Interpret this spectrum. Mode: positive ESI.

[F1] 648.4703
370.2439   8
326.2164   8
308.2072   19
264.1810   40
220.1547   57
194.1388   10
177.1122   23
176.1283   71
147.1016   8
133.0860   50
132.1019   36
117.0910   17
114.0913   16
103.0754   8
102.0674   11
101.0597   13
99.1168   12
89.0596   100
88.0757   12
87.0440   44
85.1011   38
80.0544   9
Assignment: Low-mass fragments fit 147.1016 C7H15O3+, 133.0860 C6H13O3+, 132.1019 C6H14NO2+, 117.0910 C6H13O2+, 114.0913 C6H12NO+, 103.0754 C5H11O2+, 101.0597 C5H9O2+, 99.1168 C7H15+, 89.0596 C4H9O2+, 88.0757 C4H10NO+, 87.0440 C4H7O2+, 85.1011 C6H13+. Commonly read as 133.0860 (polyethylene glycol unit), 89.0596 (polyethylene glycol unit), though other structures fit. Tentative formulas, best first: C34H66NO10+ 0.35. Retention 9.6 min.

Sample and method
Species: Burkholderia
MS platform: Orbitrap ID-X
Preparation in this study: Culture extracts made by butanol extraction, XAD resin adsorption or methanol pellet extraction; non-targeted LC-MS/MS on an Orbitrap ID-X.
Run details: extract: XAD resin; medium: 2S4G; method: Orbitrap ID-X LC-MS/MS
Study: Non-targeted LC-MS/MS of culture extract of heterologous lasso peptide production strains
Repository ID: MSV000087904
